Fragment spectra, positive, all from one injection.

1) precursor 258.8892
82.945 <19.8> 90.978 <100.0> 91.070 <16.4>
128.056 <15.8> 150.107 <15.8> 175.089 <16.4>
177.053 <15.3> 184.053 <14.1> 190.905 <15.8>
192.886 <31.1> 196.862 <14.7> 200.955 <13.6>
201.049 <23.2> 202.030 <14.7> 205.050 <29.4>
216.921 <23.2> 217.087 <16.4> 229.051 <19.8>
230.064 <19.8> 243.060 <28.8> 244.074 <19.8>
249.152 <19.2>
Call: Reads as salt cluster ion (CH5O4Cl2Na3K+). This scan alone may not settle the call. Estimated probability 0.94. RT 14.3 min.

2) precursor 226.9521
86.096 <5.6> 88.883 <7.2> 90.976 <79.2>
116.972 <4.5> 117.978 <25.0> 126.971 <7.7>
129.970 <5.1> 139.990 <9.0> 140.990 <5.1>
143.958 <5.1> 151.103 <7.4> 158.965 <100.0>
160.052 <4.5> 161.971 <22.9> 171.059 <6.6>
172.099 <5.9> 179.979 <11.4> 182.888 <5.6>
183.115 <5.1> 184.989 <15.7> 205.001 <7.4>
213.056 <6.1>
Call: Reads as inorganic or metal-containing ion. Estimated probability 0.80. RT 14.3 min.

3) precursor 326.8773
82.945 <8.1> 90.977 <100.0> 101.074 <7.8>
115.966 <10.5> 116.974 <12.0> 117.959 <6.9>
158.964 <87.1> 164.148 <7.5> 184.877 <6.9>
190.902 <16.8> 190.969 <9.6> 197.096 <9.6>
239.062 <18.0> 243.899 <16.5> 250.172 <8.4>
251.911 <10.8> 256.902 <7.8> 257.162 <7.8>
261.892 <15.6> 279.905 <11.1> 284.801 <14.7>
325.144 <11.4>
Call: Reads as inorganic or metal-containing ion. This scan alone may not settle the call. Estimated probability 0.76. RT 14.4 min.

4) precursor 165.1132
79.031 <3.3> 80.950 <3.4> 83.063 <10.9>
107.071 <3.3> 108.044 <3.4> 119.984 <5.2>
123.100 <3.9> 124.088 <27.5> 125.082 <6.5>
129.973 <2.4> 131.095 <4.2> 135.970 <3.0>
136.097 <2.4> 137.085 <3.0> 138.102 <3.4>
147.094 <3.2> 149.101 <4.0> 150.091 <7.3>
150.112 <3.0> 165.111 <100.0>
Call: Neutral losses: HCN to 138.102. Formula: undetermined. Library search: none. RT 14.4 min.

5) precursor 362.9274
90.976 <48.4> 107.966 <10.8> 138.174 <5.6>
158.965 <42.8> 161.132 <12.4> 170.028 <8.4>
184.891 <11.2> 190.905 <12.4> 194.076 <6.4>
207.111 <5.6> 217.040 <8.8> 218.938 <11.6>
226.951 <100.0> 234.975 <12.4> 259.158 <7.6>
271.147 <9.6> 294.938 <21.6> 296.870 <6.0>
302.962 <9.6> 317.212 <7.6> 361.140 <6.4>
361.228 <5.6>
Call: Reads as inorganic or metal-containing ion. This scan alone may not settle the call. Estimated probability 0.75. RT 14.4 min.

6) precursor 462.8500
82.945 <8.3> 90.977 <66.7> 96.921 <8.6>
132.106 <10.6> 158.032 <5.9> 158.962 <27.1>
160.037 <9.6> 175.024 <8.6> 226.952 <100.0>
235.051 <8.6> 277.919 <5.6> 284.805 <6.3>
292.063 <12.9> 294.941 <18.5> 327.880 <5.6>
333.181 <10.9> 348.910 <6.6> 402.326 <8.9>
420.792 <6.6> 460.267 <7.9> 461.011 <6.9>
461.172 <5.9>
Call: Reads as inorganic or metal-containing ion. This scan alone may not settle the call. Estimated probability 0.68. RT 14.4 min.

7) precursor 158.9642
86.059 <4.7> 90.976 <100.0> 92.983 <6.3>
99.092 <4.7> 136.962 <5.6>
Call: Reads as salt cluster ion (C2H2O4Na3+). This scan alone may not settle the call. Estimated probability 0.95. RT 14.5 min.

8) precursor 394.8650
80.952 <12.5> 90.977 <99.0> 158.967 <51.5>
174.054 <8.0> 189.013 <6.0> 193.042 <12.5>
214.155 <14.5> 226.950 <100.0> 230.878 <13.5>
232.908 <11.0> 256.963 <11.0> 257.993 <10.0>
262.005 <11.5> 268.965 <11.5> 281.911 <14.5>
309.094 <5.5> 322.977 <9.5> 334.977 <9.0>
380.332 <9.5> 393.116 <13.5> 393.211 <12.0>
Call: Reads as inorganic or metal-containing ion. Estimated probability 0.80. RT 14.5 min.

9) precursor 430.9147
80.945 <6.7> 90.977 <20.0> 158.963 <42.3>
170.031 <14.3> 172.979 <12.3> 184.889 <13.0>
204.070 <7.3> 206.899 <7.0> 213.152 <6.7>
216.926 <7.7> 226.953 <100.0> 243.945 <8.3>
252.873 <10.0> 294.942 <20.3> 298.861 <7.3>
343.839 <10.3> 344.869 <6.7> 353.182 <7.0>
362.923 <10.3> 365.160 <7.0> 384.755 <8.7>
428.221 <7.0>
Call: Reads as inorganic or metal-containing ion. This scan alone may not settle the call. Estimated probability 0.74. RT 14.5 min.

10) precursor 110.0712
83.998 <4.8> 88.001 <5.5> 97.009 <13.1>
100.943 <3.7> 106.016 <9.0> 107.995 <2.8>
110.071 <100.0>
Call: Composition C5H8N3+; not identified further. This scan alone may not settle the call. RT 14.5 min.

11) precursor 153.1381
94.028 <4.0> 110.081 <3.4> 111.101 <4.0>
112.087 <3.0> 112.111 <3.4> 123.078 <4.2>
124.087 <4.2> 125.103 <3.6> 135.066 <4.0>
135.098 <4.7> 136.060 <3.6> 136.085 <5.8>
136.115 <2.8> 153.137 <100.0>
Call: Tentative composition C9H17N2+. This scan alone may not settle the call. RT 14.6 min.

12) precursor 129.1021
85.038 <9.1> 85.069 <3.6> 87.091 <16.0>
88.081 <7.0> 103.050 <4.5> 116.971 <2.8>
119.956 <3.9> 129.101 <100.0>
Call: C6H13N2O+; most likely C6H12N2O as [M+H]+. No structure assigned. RT 14.6 min.

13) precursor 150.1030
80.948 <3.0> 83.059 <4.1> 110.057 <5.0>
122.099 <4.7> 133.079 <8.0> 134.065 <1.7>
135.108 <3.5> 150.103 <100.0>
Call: Composition C8H12N3+; not identified further. This scan alone may not settle the call. RT 14.6 min.

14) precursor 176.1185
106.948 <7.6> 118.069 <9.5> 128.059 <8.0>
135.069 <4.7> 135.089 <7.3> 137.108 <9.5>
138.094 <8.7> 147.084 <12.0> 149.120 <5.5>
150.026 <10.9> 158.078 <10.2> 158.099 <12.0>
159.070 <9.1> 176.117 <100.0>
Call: Tentative composition C10H14N3+. This scan alone may not settle the call. RT 14.6 min.

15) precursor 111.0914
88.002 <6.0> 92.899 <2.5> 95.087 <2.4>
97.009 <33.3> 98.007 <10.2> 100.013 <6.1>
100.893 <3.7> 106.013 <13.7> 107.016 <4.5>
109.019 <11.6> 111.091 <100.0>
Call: Tentative composition C6H11N2+. This scan alone may not settle the call. RT 14.6 min.

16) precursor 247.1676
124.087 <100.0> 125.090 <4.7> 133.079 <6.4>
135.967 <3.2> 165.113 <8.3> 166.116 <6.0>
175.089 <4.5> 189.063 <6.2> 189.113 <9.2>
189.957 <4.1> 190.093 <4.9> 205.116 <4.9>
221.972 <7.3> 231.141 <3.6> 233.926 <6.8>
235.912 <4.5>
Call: Tentative composition C12H19N6+. This scan alone may not settle the call. Estimated probability 0.73. RT 14.6 min.
Fragment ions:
- 124.087: C6H10N3+
- 165.113: C8H13N4+ (loss of C4H6N2)
- 189.113: C10H13N4+ (loss of C2H6N2)

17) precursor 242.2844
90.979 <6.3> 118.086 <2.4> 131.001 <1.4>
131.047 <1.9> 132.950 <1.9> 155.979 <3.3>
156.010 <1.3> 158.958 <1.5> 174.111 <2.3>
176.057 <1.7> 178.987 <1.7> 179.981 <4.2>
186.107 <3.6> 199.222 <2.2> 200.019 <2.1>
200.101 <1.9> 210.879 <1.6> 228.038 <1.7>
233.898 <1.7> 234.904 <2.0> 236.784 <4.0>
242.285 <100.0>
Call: Tentative composition C16H36N+. RT 14.6 min.

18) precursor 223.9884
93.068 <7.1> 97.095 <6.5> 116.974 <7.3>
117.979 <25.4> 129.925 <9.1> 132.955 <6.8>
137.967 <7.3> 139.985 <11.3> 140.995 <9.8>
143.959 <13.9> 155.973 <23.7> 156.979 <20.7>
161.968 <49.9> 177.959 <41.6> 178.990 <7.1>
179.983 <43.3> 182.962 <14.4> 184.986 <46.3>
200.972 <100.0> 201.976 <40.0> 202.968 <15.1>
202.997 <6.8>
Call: Reads as inorganic or metal-containing ion. Estimated probability 0.80. RT 14.6 min.

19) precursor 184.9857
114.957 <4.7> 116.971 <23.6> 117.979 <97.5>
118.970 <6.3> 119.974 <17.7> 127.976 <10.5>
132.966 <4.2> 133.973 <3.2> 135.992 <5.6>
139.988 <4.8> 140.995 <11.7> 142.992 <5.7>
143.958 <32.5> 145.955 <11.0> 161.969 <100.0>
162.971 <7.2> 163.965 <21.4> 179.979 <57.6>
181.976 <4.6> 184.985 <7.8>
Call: Reads as inorganic or metal-containing ion. Estimated probability 0.80. RT 14.7 min.

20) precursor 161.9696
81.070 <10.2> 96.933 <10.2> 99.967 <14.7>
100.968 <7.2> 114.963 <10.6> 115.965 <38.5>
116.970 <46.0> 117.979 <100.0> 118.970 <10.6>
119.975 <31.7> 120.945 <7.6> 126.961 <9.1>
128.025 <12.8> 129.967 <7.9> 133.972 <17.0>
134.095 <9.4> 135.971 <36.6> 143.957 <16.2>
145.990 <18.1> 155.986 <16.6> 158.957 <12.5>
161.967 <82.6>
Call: Reads as inorganic or metal-containing ion. This scan alone may not settle the call. Estimated probability 0.78. RT 14.7 min.

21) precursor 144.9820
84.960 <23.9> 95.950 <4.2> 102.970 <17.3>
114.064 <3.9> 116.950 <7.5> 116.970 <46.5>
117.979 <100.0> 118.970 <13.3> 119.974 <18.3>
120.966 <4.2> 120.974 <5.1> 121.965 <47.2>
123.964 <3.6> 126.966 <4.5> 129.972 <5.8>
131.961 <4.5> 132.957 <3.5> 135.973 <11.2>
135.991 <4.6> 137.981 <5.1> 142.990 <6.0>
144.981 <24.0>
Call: Reads as inorganic or metal-containing ion. Estimated probability 0.80. RT 14.7 min.

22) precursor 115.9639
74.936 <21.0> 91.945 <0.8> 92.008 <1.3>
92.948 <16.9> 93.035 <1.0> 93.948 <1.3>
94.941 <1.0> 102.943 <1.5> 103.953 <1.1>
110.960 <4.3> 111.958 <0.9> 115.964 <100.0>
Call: Reads as inorganic or metal-containing ion. Estimated probability 0.80. RT 14.7 min.

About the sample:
Organism: Citrus sinensis
Instrument: maXis 4G
Preparation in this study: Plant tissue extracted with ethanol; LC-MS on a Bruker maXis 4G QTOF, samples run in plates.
This injection: hlb disease rating: 3.5; genotype: rootstock: Sour Orange; health: Sick; material: Budwood; strain: Parson Brown
Title: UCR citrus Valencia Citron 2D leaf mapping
